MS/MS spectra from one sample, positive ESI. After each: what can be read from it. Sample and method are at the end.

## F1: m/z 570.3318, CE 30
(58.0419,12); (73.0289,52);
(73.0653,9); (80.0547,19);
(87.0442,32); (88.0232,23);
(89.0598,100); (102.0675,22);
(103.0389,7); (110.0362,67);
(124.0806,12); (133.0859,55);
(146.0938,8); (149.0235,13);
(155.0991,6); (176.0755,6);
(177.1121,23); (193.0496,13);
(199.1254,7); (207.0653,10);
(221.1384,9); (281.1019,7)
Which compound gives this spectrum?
Low-mass fragments fit 103.0389 C4H7O3+, 89.0598 C4H9O2+, 87.0442 C4H7O2+, 73.0653 C4H9O+, 73.0289 C3H5O2+. The spectrum may be mixed. Eluted at 700 s.

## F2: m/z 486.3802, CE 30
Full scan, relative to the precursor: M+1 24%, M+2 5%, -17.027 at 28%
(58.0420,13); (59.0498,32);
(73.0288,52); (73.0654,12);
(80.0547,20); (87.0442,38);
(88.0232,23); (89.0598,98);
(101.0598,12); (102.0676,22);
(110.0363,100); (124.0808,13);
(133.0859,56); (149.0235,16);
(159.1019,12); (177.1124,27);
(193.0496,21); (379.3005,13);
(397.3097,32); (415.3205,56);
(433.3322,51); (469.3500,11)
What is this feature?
Tentative formulas, best first: C27H52NO6+ 0.67. Under C27H52NO6+: fragment formulas: 433.3322 C27H45O4+, 415.3205 C27H43O3+, 397.3097 C27H41O2+, 193.0496 C10H9O4+, 159.1019 C8H15O3+, 149.0235 C8H5O3+, 101.0598 C5H9O2+, 87.0442 C4H7O2+, 73.0654 C4H9O+, 73.0288 C3H5O2+, 59.0498 C3H7O+. Eluted at 701 s.

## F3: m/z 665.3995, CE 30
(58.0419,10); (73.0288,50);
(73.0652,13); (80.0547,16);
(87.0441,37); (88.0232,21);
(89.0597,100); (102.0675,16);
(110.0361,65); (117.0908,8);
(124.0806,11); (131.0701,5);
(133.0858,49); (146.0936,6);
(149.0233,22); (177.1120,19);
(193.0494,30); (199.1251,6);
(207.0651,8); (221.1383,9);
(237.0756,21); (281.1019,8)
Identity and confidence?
Low-mass fragments fit 131.0701 C6H11O3+, 117.0908 C6H13O2+, 89.0597 C4H9O2+, 87.0441 C4H7O2+, 73.0652 C4H9O+, 73.0288 C3H5O2+. Tentative formulas, best first: C35H57N2O10+ 0.12. The spectrum may be mixed. Eluted at 709 s.

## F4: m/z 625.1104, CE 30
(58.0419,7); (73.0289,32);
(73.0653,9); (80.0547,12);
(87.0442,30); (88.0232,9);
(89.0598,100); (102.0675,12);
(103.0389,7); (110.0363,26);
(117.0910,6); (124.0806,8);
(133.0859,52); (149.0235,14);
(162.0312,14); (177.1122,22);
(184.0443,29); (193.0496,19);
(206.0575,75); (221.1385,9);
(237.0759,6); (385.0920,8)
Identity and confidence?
Low-mass fragments fit 117.0910 C6H13O2+, 103.0389 C4H7O3+, 89.0598 C4H9O2+, 87.0442 C4H7O2+, 73.0653 C4H9O+, 73.0289 C3H5O2+. Tentative formulas, best first: C30H26O13P+ 0.16. The spectrum may be mixed. Eluted at 716 s.

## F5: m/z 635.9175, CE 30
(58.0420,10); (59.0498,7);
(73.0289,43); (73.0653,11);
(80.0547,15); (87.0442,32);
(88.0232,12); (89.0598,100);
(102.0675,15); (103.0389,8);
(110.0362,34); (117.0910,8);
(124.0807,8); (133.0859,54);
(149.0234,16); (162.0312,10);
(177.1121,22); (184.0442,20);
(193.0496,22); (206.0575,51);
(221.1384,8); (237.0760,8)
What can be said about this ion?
Low-mass fragments fit 117.0910 C6H13O2+, 103.0389 C4H7O3+, 89.0598 C4H9O2+, 87.0442 C4H7O2+, 73.0653 C4H9O+, 73.0289 C3H5O2+, 59.0498 C3H7O+. The spectrum may be mixed. Eluted at 719 s.

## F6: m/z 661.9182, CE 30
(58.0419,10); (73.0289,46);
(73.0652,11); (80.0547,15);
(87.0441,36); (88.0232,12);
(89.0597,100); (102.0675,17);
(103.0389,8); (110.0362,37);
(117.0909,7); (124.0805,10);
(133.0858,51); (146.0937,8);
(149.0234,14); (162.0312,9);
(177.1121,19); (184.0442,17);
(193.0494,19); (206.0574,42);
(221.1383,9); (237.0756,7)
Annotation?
Low-mass fragments fit 117.0909 C6H13O2+, 103.0389 C4H7O3+, 89.0597 C4H9O2+, 87.0441 C4H7O2+, 73.0652 C4H9O+, 73.0289 C3H5O2+. Eluted at 719 s.

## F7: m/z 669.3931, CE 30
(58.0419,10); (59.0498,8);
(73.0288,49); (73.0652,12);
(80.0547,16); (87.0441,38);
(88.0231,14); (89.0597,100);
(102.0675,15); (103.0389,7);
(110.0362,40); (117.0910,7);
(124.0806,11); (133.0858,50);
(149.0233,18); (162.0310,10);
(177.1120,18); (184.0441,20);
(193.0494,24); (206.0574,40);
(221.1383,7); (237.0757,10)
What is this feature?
Low-mass fragments fit 117.0910 C6H13O2+, 103.0389 C4H7O3+, 89.0597 C4H9O2+, 87.0441 C4H7O2+, 73.0652 C4H9O+, 73.0288 C3H5O2+, 59.0498 C3H7O+. Eluted at 719 s.

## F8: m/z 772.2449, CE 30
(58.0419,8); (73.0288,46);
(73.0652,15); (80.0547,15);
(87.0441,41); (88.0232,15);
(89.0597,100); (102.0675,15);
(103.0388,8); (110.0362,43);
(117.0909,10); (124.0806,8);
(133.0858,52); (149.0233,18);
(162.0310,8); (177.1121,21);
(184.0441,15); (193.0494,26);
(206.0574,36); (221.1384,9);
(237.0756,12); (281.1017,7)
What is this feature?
Low-mass fragments fit 117.0909 C6H13O2+, 103.0388 C4H7O3+, 89.0597 C4H9O2+, 87.0441 C4H7O2+, 73.0652 C4H9O+, 73.0288 C3H5O2+. Eluted at 719 s.

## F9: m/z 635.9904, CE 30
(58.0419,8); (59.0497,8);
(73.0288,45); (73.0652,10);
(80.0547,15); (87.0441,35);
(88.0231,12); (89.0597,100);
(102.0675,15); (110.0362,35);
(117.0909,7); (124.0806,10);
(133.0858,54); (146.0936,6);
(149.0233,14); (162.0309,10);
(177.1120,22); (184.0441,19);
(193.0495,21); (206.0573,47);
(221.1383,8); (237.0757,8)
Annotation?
Low-mass fragments fit 117.0909 C6H13O2+, 89.0597 C4H9O2+, 87.0441 C4H7O2+, 73.0652 C4H9O+, 73.0288 C3H5O2+, 59.0497 C3H7O+. Eluted at 720 s.

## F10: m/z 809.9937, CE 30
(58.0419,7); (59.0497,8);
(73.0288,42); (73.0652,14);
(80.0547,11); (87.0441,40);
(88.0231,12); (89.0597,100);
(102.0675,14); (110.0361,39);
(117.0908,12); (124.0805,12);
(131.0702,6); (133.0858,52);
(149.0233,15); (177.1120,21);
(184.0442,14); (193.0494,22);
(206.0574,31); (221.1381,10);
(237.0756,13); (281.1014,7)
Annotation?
Low-mass fragments fit 131.0702 C6H11O3+, 117.0908 C6H13O2+, 89.0597 C4H9O2+, 87.0441 C4H7O2+, 73.0652 C4H9O+, 73.0288 C3H5O2+, 59.0497 C3H7O+. Eluted at 720 s.

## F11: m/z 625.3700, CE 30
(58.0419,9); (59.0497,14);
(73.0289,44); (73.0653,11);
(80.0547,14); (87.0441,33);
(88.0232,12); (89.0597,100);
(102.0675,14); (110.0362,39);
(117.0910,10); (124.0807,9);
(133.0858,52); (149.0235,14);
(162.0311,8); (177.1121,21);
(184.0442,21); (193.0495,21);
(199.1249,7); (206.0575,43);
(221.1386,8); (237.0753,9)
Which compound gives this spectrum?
Low-mass fragments fit 117.0910 C6H13O2+, 89.0597 C4H9O2+, 87.0441 C4H7O2+, 73.0653 C4H9O+, 73.0289 C3H5O2+, 59.0497 C3H7O+. Tentative formulas, best first: C32H53N2O10+ 0.13. Eluted at 721 s.

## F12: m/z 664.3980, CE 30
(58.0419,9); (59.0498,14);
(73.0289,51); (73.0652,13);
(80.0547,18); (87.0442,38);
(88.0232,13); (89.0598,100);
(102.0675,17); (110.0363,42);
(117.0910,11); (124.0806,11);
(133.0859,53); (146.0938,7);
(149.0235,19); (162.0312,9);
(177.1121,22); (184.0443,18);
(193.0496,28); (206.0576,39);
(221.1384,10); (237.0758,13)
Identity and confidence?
Low-mass fragments fit 117.0910 C6H13O2+, 89.0598 C4H9O2+, 87.0442 C4H7O2+, 73.0652 C4H9O+, 73.0289 C3H5O2+, 59.0498 C3H7O+. Tentative formulas, best first: C36H59NO8P+ 0.25. Eluted at 721 s.

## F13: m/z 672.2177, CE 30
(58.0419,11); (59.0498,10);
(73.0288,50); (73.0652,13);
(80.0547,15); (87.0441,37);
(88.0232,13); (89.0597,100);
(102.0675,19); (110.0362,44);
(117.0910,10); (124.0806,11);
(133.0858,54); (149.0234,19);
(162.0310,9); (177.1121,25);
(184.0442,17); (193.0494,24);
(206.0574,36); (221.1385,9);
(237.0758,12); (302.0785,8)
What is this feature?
Low-mass fragments fit 117.0910 C6H13O2+, 89.0597 C4H9O2+, 87.0441 C4H7O2+, 73.0652 C4H9O+, 73.0288 C3H5O2+, 59.0498 C3H7O+. Eluted at 722 s.

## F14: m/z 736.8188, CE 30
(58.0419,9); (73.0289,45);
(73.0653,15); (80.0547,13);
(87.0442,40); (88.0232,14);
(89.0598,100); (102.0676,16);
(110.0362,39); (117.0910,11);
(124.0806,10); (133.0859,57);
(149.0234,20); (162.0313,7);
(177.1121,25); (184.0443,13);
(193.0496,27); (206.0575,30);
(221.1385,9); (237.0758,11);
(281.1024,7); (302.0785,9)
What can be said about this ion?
Low-mass fragments fit 117.0910 C6H13O2+, 89.0598 C4H9O2+, 87.0442 C4H7O2+, 73.0653 C4H9O+, 73.0289 C3H5O2+. Eluted at 723 s.

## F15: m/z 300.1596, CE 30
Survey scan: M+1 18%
(69.0703,23) "C5H9+"; (70.0655,6) "C4H8N+";
(84.0809,10) "C5H10N+"; (86.0966,14) "C5H12N+";
(112.0756,100) "C6H10NO+"; (131.0487,5) "C9H7O+";
(141.0698,14) "C11H9+"; (146.1173,4) "C7H16NO2+";
(149.0591,6) "C9H9O2+"; (164.1067,10) "C10H14NO+";
(169.0647,39) "C12H9O+"; (173.0606,6) "C11H9O2+";
(187.0754,16) "C12H11O2+"; (197.0593,14) "C13H9O2+";
(215.0702,43) "C13H11O3+ (loss of C5H11N)"; (300.1595,52) "precursor"
What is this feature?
Tentatively O=C(C=CC=CC=Cc1ccc(O)c(O)c1)N1CCCCC1 (C18H21NO3, [M+H]+). (p = 0.55). Eluted at 723 s.
Candidates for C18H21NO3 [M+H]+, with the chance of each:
- O=C(C=CC=CC=Cc1ccc(O)c(O)c1)N1CCCCC1, p=0.55
- other, p=0.45

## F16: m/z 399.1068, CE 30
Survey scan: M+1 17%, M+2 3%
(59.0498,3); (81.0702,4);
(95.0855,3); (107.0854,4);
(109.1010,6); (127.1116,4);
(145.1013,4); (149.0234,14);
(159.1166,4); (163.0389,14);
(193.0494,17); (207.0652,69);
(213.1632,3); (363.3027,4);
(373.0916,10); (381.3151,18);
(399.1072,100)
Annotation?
Tentative formulas, best first: C21H19O8+ 0.69; C13H23N2O10S+ 0.13. Under C21H19O8+: assigned ions: 373.0916 C19H17O8+, 207.0652 C11H11O4+, 193.0494 C10H9O4+, 163.0389 C9H7O3+, 149.0234 C8H5O3+, 145.1013 C11H13+, 107.0854 C8H11+, 95.0855 C7H11+, 81.0702 C6H9+, 59.0498 C3H7O+. Eluted at 741 s.

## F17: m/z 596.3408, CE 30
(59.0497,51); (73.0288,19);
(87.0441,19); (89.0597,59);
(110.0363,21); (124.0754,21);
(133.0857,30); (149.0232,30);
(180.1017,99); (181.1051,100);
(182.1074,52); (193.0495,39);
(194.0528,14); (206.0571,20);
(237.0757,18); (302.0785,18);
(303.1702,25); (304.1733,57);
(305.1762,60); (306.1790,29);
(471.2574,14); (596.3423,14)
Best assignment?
Low-mass fragments fit 89.0597 C4H9O2+, 87.0441 C4H7O2+, 73.0288 C3H5O2+, 59.0497 C3H7O+. Eluted at 746 s.

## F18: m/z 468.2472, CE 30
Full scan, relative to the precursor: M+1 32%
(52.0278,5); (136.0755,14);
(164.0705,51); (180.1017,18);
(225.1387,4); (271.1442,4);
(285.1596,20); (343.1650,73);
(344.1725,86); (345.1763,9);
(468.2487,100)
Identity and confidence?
Low-mass fragments fit 136.0755 C8H10NO+. Tentative formulas, best first: C24H35N3NaO5+ 0.11. Eluted at 746 s.

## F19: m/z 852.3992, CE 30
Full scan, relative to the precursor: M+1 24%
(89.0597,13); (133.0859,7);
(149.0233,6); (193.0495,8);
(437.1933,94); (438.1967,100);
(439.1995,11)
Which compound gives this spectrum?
Low-mass fragments fit 89.0597 C4H9O2+. Eluted at 766 s.

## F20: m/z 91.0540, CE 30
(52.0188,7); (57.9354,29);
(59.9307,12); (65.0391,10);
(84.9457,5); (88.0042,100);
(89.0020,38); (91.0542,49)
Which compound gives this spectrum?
Tentative composition C7H7+. Much of the strong signal is not assigned to this ion. The spectrum may be mixed. Eluted at 767 s.

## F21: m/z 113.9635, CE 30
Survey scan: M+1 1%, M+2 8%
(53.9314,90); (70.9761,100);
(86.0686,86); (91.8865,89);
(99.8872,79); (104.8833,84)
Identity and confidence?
Reads as inorganic or metal-containing ion. (p = 0.65). Eluted at 784 s.

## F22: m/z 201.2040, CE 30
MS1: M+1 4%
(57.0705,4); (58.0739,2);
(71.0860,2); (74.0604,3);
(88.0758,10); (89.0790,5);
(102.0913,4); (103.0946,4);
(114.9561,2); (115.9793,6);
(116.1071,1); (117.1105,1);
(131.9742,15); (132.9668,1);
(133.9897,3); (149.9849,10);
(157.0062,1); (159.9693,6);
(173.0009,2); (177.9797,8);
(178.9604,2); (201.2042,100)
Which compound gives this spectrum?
Composition C12H26NO+; not identified further. What was isolated is the M+1 isotope of that ion. Eluted at 791 s.

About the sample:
Acquired on: Thermo Scientific Q Exactive Plus
